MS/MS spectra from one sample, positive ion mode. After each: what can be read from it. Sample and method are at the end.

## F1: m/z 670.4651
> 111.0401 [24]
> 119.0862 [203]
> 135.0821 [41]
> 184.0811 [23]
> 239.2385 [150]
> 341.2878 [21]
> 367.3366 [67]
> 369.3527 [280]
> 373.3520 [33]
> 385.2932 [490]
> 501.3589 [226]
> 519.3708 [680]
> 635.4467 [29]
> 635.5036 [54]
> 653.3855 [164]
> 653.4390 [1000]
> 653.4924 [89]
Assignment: Tentative composition C40H64NO7+. Estimated probability 0.62. Retention 309 s.
Assigned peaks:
m/z 119.0862 C9H11+
m/z 239.2385 C16H31O+
m/z 367.3366 C27H43+
m/z 369.3527 C27H45+
m/z 385.2932 C22H41O5+
m/z 501.3589 C31H49O5+
m/z 653.4390 C40H61O7+ (NH3 lost)

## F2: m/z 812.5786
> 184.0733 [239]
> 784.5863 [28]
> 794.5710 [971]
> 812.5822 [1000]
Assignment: Ion C45H83NO9P+, likely [M+H]+ of C45H82NO9P; structure open. A better scan would help confirm this. Estimated probability 0.81. Retention 309 s.
Assigned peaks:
m/z 184.0733 C5H15NO4P+
m/z 794.5710 C45H81NO8P+ (H2O lost)
m/z 812.5822 precursor

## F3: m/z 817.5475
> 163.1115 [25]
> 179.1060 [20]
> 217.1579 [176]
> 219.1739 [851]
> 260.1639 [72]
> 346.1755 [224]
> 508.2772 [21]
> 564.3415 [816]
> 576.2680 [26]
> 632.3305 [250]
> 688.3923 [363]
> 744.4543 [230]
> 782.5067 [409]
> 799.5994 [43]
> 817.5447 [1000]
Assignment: Ion C48H73N4O7+, likely [M+NH4]+ of C48H69N3O7; structure open. Estimated probability 0.74. Retention 322 s.
Assigned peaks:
m/z 217.1579 C15H21O+
m/z 219.1739 C15H23O+
m/z 260.1639 C16H22NO2+
m/z 346.1755 C18H24N3O4+
m/z 564.3415 C33H46N3O5+
m/z 632.3305 C36H46N3O7+
m/z 688.3923 C40H54N3O7+
m/z 744.4543 C44H62N3O7+ (C4H11N lost)
m/z 782.5067 C48H68N3O6+ (H2O + NH3 lost)
m/z 817.5447 precursor
Structure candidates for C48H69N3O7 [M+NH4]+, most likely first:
CC(C)(C)c1cc(Cn2c(=O)n(Cc3cc(C(C)(C)C)c(O)c(C(C)(C)C)c3)c(=O)n(C(O)c3cc(C(C)(C)C)c(O)c(C(C)(C)C)c3)c2=O)cc(C(C)(C)C)c1O (in silico) 0.12
CC(C)(C)c1cc(Cn2c(=O)n(Cc3cc(C(C)(C)C)c(O)c(C(C)(C)C)c3)c(=O)n(Cc3cc(C(C)(C)C)c(O)c(C(C)(C)CO)c3)c2=O)cc(C(C)(C)C)c1O (in silico) 0.04
none of these 0.84

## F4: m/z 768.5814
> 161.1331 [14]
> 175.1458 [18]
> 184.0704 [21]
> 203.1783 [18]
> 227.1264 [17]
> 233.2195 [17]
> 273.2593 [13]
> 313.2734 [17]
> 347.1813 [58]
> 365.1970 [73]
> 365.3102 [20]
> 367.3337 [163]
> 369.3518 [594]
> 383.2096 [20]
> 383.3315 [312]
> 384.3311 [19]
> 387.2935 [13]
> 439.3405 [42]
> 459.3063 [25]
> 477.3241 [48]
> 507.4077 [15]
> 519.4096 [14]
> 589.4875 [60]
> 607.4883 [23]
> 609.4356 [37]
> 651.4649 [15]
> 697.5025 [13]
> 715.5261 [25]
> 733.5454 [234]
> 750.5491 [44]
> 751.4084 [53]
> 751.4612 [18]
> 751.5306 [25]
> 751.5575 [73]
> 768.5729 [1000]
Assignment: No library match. Formula: undetermined. Losses from the precursor: NH3 to 751.5575, H2O + NH3 to 733.5454. Retention 324 s.

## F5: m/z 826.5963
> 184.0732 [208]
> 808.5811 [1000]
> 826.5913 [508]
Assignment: Probably PC 38:4;O, C46H84NO9P, as [M+H]+. Estimated probability 0.71. Retention 340 s.
Assigned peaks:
m/z 184.0732 C5H15NO4P+
m/z 808.5811 C46H83NO8P+ (H2O lost)
m/z 826.5913 precursor

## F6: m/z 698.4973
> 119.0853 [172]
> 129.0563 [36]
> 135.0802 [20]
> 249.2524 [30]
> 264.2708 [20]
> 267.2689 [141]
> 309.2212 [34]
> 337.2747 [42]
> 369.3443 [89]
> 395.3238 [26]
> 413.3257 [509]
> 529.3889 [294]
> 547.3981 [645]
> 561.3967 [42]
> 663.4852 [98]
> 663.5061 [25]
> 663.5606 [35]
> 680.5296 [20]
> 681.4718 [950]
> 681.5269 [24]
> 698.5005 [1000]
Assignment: Tentative composition C42H68NO7+. Estimated probability 0.64. Retention 354 s.
Assigned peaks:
m/z 119.0853 C9H11+
m/z 267.2689 C18H35O+
m/z 337.2747 C21H37O3+
m/z 413.3257 C24H45O5+
m/z 529.3889 C33H53O5+
m/z 547.3981 C33H55O6+
m/z 663.4852 C42H65NO5+•
m/z 681.4718 C42H65O7+ (NH3 lost)
m/z 698.5005 precursor
Structure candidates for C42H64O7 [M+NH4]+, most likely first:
CCCCCCCCCCCCCCCCCC(=O)OCC(O)C1OC(c2ccc(C)c(C)c2)OC2COC(c3ccc(C)c(C)c3)OC21 0.23
none of these 0.77

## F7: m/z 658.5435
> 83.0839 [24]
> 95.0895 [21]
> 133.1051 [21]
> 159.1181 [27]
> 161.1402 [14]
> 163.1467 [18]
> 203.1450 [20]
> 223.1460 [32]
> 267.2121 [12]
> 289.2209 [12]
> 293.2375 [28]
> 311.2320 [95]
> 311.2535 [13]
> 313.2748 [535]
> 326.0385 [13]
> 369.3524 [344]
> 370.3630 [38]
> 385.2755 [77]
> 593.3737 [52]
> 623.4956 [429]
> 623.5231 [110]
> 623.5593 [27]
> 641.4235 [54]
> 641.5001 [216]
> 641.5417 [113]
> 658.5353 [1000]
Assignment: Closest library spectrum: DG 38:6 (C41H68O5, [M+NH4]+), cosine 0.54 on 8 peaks; too weak to name it. Formula: undetermined. Small ions: 159.1181 C12H15+. Retention 451 s.

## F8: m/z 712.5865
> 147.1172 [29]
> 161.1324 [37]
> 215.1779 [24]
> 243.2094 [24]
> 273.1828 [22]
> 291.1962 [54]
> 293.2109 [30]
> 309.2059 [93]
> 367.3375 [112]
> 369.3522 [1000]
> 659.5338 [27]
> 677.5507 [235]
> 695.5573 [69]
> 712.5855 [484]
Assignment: Ion C45H78NO5+, likely [M+NH4]+ of C45H74O5; structure open. Estimated probability 0.82. Retention 454 s.
Assigned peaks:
m/z 291.1962 C18H27O3+
m/z 309.2059 C18H29O4+
m/z 367.3375 C27H43+
m/z 369.3522 C27H45+
m/z 677.5507 C45H73O4+ (H2O + NH3 lost)
m/z 695.5573 C45H75O5+ (NH3 lost)
m/z 712.5855 precursor
Structure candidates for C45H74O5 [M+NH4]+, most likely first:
CCCCCC(O)C=CC1C(O)CC(O)C1CC=CCC(=O)OC1CCC2(C)C(=CCC3C2CCC2(C)C(C(C)CCCC(C)C)CCC32)C1 0.26
none of these 0.74

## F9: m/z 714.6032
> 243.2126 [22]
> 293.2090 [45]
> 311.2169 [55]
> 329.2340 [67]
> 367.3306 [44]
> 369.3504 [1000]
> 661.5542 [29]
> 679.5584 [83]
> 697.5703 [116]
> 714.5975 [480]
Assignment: A weak lead: CE 18:2;O3, C45H76O5, [M+NH4]+. Estimated probability 0.54. Retention 462 s.
Assigned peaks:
m/z 329.2340 C18H33O5+
m/z 369.3504 C27H45+
m/z 714.5975 precursor

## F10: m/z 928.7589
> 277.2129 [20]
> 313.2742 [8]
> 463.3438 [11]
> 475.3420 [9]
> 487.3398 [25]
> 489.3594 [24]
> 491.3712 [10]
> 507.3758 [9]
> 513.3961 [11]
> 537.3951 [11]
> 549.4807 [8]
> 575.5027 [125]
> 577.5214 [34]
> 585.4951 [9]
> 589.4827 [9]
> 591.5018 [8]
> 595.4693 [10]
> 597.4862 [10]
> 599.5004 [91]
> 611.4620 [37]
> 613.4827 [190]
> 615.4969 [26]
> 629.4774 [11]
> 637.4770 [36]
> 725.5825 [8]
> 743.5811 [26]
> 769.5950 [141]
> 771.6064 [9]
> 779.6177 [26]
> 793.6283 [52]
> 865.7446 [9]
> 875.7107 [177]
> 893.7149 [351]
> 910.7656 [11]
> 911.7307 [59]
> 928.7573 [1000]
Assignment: Tentative composition C57H102NO8+. Likely class: Glycerolipids. Estimated probability 0.90. Retention 496 s.
Assigned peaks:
m/z 487.3398 C30H47O5+
m/z 489.3594 C30H49O5+
m/z 575.5027 C37H67O4+
m/z 577.5214 C37H69O4+
m/z 599.5004 C39H67O4+
m/z 613.4827 C39H65O5+
m/z 615.4969 C39H67O5+
m/z 743.5811 C46H79O7+
m/z 769.5950 C48H81O7+
m/z 875.7107 C57H95O6+ (2 H2O + NH3 lost)
m/z 911.7307 C57H99O8+ (NH3 lost)
m/z 928.7573 precursor

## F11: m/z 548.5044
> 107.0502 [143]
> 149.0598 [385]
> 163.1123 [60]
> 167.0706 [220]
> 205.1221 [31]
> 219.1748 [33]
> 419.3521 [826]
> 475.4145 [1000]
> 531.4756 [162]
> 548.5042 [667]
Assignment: Likely Irganox 1076, CCCCCCCCCCCCCCCCCCOC(=O)CCc1cc(C(C)(C)C)c(O)c(C(C)(C)C)c1 or a close isomer (C35H62O3, [M+NH4]+). Likely class: Fatty Acyls. Estimated probability 0.87. Retention 500 s.
Assigned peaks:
m/z 107.0502 C7H7O+
m/z 149.0598 C9H9O2+
m/z 163.1123 C11H15O+
m/z 167.0706 C9H11O3+
m/z 419.3521 C27H47O3+
m/z 475.4145 C31H55O3+ (C4H11N lost)
m/z 531.4756 C35H63O3+ (NH3 lost)
m/z 548.5042 precursor
Structure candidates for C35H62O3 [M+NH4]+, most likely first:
Irganox 1076, CCCCCCCCCCCCCCCCCCOC(=O)CCc1cc(C(C)(C)C)c(O)c(C(C)(C)C)c1 0.39
octadecyl 3-(2,3-ditert-butyl-4-hydroxyphenyl)propanoate, CCCCCCCCCCCCCCCCCCOC(=O)CCc1ccc(O)c(C(C)(C)C)c1C(C)(C)C 0.03
none of these 0.58

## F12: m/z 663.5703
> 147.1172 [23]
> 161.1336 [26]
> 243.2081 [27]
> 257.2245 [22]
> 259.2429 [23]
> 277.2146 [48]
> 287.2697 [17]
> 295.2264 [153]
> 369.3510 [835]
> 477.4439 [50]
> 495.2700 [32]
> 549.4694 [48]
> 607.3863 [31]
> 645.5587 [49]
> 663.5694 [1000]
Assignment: Ion C45H75O3+, likely [M+H]+ of C45H74O3; structure open. Estimated probability 0.97. Retention 515 s.
Assigned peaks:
m/z 277.2146 C18H29O2+
m/z 295.2264 C18H31O3+
m/z 369.3510 C27H45+
m/z 477.4439 C35H57+
m/z 549.4694 C38H61O2+
m/z 645.5587 C45H73O2+ (H2O lost)
m/z 663.5694 precursor
Structure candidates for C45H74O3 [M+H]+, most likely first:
CCCCCc1oc(CCCCCCC(=O)OC2CCC3(C)C(=CCC4C3CCC3(C)C(C(C)CCCC(C)C)CCC43)C2)c(C)c1C 0.14
none of these 0.86

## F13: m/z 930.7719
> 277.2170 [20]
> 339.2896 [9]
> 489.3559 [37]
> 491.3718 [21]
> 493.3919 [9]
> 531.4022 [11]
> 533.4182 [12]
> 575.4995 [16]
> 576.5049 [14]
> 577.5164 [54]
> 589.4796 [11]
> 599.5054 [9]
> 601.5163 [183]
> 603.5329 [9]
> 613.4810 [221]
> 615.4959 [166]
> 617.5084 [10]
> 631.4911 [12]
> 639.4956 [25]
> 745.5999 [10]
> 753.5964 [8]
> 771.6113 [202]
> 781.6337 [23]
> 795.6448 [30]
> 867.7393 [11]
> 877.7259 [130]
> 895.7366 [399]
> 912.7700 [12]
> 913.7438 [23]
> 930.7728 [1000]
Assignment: Ion C57H104NO8+, likely [M+NH4]+ of C57H100O8; structure open. Estimated probability 0.94. Retention 516 s.
Assigned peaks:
m/z 277.2170 C18H29O2+
m/z 489.3559 C30H49O5+
m/z 491.3718 C30H51O5+
m/z 577.5164 C37H69O4+
m/z 601.5163 C39H69O4+
m/z 613.4810 C39H65O5+
m/z 615.4959 C39H67O5+
m/z 771.6113 C48H83O7+
m/z 877.7259 C57H97O6+ (2 H2O + NH3 lost)
m/z 895.7366 C57H99O7+ (H2O + NH3 lost)
m/z 913.7438 C57H101O8+ (NH3 lost)
m/z 930.7728 precursor

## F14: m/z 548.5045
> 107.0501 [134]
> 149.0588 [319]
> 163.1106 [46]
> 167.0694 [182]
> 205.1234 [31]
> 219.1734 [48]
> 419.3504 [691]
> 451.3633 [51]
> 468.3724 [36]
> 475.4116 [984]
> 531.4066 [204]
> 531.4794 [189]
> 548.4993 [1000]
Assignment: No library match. Formula: undetermined. Losses from the precursor: NH3 to 531.4794. Small ions: 107.0501 C7H7O+. Retention 520 s.

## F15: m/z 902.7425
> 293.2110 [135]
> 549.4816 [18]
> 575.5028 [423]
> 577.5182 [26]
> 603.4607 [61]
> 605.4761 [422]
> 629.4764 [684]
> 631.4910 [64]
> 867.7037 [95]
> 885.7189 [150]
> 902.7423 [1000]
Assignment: Tentative composition C55H100NO8+. Retention 526 s.
Assigned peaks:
m/z 293.2110 C18H29O3+
m/z 575.5028 C37H67O4+
m/z 603.4607 C37H63O6+
m/z 605.4761 C37H65O6+
m/z 629.4764 C39H65O6+
m/z 631.4910 C39H67O6+
m/z 867.7037 C55H95O7+ (H2O + NH3 lost)
m/z 885.7189 C55H97O8+ (NH3 lost)
m/z 902.7423 precursor

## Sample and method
Run details: method: reversed phase LC-QTOF; run type: pooled QC
Project: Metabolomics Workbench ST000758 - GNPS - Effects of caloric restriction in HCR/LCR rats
